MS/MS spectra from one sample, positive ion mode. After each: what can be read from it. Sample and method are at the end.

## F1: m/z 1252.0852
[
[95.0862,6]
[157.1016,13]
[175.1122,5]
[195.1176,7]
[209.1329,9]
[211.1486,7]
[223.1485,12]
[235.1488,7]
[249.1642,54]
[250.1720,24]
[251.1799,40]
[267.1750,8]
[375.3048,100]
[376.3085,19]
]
Small ions: 157.1016 C12H13+, 95.0862 C7H11+. Formula: undetermined. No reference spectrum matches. tR 54.1 min.

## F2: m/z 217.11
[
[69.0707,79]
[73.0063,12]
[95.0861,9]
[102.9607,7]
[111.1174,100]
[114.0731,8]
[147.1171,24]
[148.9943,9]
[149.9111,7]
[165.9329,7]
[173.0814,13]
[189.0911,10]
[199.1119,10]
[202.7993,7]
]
Small ions: 147.1171 C11H15+, 111.1174 C8H15+, 95.0861 C7H11+, 69.0707 C5H9+. Formula: undetermined. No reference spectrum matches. tR 54.1 min.

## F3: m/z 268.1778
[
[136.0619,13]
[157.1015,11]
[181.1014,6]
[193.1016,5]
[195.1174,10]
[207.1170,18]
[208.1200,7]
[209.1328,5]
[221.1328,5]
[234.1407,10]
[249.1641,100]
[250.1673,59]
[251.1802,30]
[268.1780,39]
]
Small ions: 157.1015 C12H13+. Formula: undetermined. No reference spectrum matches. tR 54.1 min.

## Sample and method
Organism: Aspergillus aculeatus
MS platform: Q Exactive
Study design: Fungal artificial chromosome mass spectrometry (FAC-MS) study in which Aspergillus species extracts are used to detect metabolites from heterologously expressed biosynthetic gene clusters. Runs cover A. aculeatus, A. terreus and A. wentii, four each.
Study: FAC-MS A terreus
